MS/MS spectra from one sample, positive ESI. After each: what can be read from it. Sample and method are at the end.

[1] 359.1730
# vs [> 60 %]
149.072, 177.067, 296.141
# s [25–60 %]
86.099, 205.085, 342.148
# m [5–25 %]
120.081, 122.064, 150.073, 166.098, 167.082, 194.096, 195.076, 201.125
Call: Best ion formula, uncertain: C18H23N4O4+. Confidence 0.63. RT = 3.0 min.
Peak formulas, by exact mass: 86.099 = C5H12N+; 120.081 = C8H10N+; 149.072 = C8H9N2O+; 166.098 = C8H12N3O+; 167.082 = C8H11N2O2+; 177.067 = C9H9N2O2+; 201.125 = C9H17N2O3+; 296.141 = C17H18N3O2+ loss of CH5NO2; 342.148 = C18H20N3O4+ loss of NH3

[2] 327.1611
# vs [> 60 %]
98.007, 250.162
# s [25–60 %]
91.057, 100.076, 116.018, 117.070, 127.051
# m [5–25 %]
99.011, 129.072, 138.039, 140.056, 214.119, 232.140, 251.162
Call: By mass alone: 129.072 C10H9+. RT = 4.0 min

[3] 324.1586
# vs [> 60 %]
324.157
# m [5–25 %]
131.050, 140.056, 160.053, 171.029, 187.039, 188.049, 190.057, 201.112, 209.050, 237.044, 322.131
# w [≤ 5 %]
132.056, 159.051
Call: Likely formula C18H23NO3 ([M+Na]+, ion C18H23NNaO3+). This ion alone may not settle the call. Confidence 0.82. RT = 4.8 min.
Peak formulas, by exact mass: 131.050 = C9H7O+; 324.157 = precursor

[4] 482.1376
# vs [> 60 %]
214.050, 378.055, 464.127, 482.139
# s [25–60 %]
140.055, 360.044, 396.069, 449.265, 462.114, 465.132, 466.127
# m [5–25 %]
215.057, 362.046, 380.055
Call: Tentative formulas, best first: C27H20N3O6+ (72% of fragment height). Neutral losses: H2O to 464.127. RT = 4.7 min

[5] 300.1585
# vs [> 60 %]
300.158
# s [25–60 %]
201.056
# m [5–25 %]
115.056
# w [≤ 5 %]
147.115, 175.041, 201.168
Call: The ion is C16H23NNaO3+. This ion alone may not settle the call. RT = 4.3 min

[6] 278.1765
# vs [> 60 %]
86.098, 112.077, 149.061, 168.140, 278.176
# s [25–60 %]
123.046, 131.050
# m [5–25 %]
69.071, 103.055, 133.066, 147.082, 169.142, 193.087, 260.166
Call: Likely O=C(CCCCc1ccc(O)c(O)c1)N1CCCCC1 (C16H23NO3, [M+H]+). Confidence 0.75. RT = 4.3 min.
Peak formulas, by exact mass: 69.071 = C5H9+; 86.098 = C5H12N+ from *N1CCCCC1; 103.055 = C8H7+; 112.077 = C6H10NO+ from *C(=O)N1CCCCC1; 123.046 = C7H7O2+ from *Cc1ccc(O)c(O)c1; 131.050 = C9H7O+; 133.066 = C9H9O+; 147.082 = C10H11O+; 149.061 = C9H9O2+; 168.140 = C10H18NO+ from *CCCCC(=O)N1CCCCC1; 193.087 = C11H13O3+ from *C(=O)CCCCc1ccc(O)c(O)c1; 260.166 = C16H22NO2+ loss of H2O; 278.176 = precursor
Structure candidates for C16H23NO3 [M+H]+, most likely first: O=C(CCCCc1ccc(O)c(O)c1)N1CCCCC1: 0.75; something else: 0.25

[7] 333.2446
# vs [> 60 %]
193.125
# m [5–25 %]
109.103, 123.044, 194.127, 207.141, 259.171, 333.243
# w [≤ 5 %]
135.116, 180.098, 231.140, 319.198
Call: Likely formula C21H32O3 ([M+H]+, ion C21H33O3+). Confidence 0.82. RT = 6.5 min.
Peak formulas, by exact mass: 109.103 = C8H13+; 123.044 = C7H7O2+; 193.125 = C12H17O2+; 207.141 = C13H19O2+; 259.171 = C17H23O2+ loss of C4H10O; 333.243 = precursor
Structure candidates for C21H32O3 [M+H]+, most likely first: CCCCCc1cc(O)c(C2C=C(C)CCC2C(C)(C)O)c(O)c1: 0.17; C=C(C)C1CCC(C)(O)CC1c1c(O)cc(CCCCC)cc1O: 0.09; 9-Hydroxyhexahydrocannabinol, CCCCCc1cc(O)c2c(c1)OC(C)(C)C1CCC(C)(O)CC21: 0.08; something else: 0.66

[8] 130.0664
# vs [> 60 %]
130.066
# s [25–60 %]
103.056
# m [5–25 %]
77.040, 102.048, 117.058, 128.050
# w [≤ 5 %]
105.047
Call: Likely formula C9H7N ([M+H]+, ion C9H8N+). Confidence 0.88. RT = 3.3 min.
Peak formulas, by exact mass: 77.040 = C6H5+ loss of C3H3N; 103.056 = C8H7+ loss of HCN; 130.066 = precursor
Structure candidates for C9H7N [M+H]+, most likely first: Isoquinoline, c1ccc2cnccc2c1: 0.32; Quinoline, c1ccc2ncccc2c1: 0.10; something else: 0.58

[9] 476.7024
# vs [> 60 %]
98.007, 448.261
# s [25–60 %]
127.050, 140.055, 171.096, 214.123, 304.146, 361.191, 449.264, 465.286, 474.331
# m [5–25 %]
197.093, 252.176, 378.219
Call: Not annotated. RT = 5.0 min

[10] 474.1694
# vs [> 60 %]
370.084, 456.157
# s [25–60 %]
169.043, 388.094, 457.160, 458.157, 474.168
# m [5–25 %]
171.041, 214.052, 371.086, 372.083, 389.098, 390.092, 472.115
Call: Likely formula C25H28ClNO6 ([M+H]+, ion C25H29ClNO6+). Confidence 0.89. RT = 6.3 min.
Peak formulas, by exact mass: 169.043 = C9H10ClO+; 214.052 = C12H8NO3+; 370.084 = C20H17ClNO4+; 372.083 = C23H15ClNO2+; 388.094 = C20H19ClNO5+ loss of C5H10O; 390.092 = C23H17ClNO3+ loss of C2H12O3; 456.157 = C25H27ClNO5+ loss of H2O; 474.168 = precursor
Structure candidates for C25H28ClNO6 [M+H]+, most likely first: CCOc1c(Cl)cccc1Cc1cc2c(=O)c(C(=O)O)cn(C(CO)C(C)C)c2cc1OC (in silico): 0.16; something else: 0.84

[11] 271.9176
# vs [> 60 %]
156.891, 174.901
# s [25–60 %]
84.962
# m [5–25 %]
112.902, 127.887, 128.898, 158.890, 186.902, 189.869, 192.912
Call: Likely inorganic or metal-containing ion. Confidence 0.80. RT = 12.4 min

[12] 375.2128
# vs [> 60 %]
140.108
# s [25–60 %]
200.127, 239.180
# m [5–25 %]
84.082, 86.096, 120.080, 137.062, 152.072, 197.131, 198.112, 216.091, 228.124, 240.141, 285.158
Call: By mass alone: 86.096 C5H12N+, 84.082 C5H10N+. RT = 3.0 min

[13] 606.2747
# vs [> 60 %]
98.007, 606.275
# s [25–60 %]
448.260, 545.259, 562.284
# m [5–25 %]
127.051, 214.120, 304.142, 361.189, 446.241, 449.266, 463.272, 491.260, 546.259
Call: Neutral losses: CO2 to 562.284, C2H4O2 to 546.259. RT = 5.2 min

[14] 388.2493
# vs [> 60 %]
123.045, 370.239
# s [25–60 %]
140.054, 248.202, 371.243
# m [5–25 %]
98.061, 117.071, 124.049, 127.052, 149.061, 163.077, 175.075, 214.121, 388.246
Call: Neutral losses: H2O to 370.239. RT = 5.0 min

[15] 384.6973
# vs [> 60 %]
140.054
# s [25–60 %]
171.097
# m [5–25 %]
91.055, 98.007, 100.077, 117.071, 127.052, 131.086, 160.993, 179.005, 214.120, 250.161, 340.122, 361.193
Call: By mass alone: 117.071 C9H9+, 91.055 C7H7+. RT = 4.8 min

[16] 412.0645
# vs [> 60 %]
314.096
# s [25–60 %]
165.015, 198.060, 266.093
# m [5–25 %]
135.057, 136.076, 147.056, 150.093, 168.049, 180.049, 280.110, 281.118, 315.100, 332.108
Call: Likely formula C16H17N3O6S2 ([M+H]+, ion C16H18N3O6S2+). Confidence 0.96. RT = 2.7 min.
Peak formulas, by exact mass: 135.057 = C7H7N2O+; 136.076 = C8H10NO+; 147.056 = C8H7N2O+; 150.093 = C9H12NO+; 168.049 = C8H10NOS+; 180.049 = C9H10NOS+; 198.060 = C9H12NO2S+; 266.093 = C15H12N3O2+; 281.118 = C13H17N2O5+; 332.108 = C16H18N3O3S+ loss of SO3
Structure candidates for C16H17N3O6S2 [M+H]+, most likely first: COc1c(C)cnc(CSc2nc3ccc(O)cc3[nH]2)c1COS(=O)(=O)O (in silico): 0.07; COc1c(COS(=O)(=O)O)cnc(CSc2nc3ccc(O)cc3[nH]2)c1C (in silico): 0.04; something else: 0.89

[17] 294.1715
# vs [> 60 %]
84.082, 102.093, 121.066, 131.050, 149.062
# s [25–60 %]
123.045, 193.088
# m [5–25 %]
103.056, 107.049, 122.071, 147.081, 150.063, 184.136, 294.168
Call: Best ion formula, uncertain: C16H24NO4+. Confidence 0.80. RT = 3.3 min.
Peak formulas, by exact mass: 84.082 = C5H10N+; 102.093 = C5H12NO+; 103.056 = C8H7+; 107.049 = C7H7O+; 121.066 = C8H9O+; 123.045 = C7H7O2+; 131.050 = C9H7O+; 147.081 = C10H11O+; 149.062 = C9H9O2+; 184.136 = C10H18NO2+; 193.088 = C11H13O3+

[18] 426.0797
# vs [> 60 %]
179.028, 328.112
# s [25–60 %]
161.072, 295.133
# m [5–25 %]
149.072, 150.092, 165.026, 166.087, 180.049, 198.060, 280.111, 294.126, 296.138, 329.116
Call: Likely formula C17H19N3O6S2 ([M+H]+, ion C17H20N3O6S2+). Likely class: Benzimidazoles. Confidence 0.93. RT = 3.2 min.
Peak formulas, by exact mass: 149.072 = C8H9N2O+; 150.092 = C9H12NO+; 161.072 = C9H9N2O+; 166.087 = C9H12NO2+; 179.028 = C8H7N2OS+; 180.049 = C9H10NOS+; 198.060 = C9H12NO2S+; 280.111 = C16H14N3O2+; 295.133 = C14H19N2O5+

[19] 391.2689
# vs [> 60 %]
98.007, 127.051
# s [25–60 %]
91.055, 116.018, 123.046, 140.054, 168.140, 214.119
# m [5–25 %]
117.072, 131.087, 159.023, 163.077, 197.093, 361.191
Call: By mass alone: 131.087 C10H11+, 117.072 C9H9+, 91.055 C7H7+. RT = 5.3 min

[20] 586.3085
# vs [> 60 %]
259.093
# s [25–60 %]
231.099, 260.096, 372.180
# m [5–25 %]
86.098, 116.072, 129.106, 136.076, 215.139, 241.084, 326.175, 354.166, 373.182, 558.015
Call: Best ion formula, uncertain: C26H44N5O10+. Confidence 0.90. RT = 3.0 min.
Peak formulas, by exact mass: 86.098 = C5H12N+; 116.072 = C5H10NO2+; 136.076 = C8H10NO+; 231.099 = C9H15N2O5+; 241.084 = C10H13N2O5+; 326.175 = C15H24N3O5+; 372.180 = C16H26N3O7+

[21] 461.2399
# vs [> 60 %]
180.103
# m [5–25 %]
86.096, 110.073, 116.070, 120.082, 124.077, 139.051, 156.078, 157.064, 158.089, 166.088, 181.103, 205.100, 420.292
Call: By mass alone: 120.082 C8H10N+, 86.096 C5H12N+. RT = 3.8 min

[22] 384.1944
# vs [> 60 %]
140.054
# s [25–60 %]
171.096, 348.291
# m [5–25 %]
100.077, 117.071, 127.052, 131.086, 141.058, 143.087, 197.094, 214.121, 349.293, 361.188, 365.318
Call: By mass alone: 143.087 C11H11+, 117.071 C9H9+. RT = 4.8 min

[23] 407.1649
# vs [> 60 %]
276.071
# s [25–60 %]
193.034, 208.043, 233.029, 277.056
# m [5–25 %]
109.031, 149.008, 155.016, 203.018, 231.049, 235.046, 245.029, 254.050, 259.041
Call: Likely formula C20H26N2O5S ([M+H]+, ion C20H27N2O5S+). Confidence 0.81. RT = 3.9 min.
Peak formulas, by exact mass: 149.008 = C8H5OS+; 193.034 = C10H9O2S+; 203.018 = C11H7O2S+; 208.043 = C10H10NO2S+; 231.049 = C13H11O2S+; 233.029 = C12H9O3S+; 235.046 = C12H11O3S+; 245.029 = C13H9O3S+; 254.050 = C11H12NO4S+; 259.041 = C9H11N2O5S+; 276.071 = C14H14NO3S+; 277.056 = C14H13O4S+

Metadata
Source: Homo sapiens
Instrument: maXis
Preparation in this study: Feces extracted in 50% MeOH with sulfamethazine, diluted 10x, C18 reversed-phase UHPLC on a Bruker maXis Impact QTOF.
Extract: 50% methanol
Method: C18 RP-UHPLC, Bruker maXis Impact
Clinical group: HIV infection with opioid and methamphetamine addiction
Treatment: no buffer
Material: feces
Dataset: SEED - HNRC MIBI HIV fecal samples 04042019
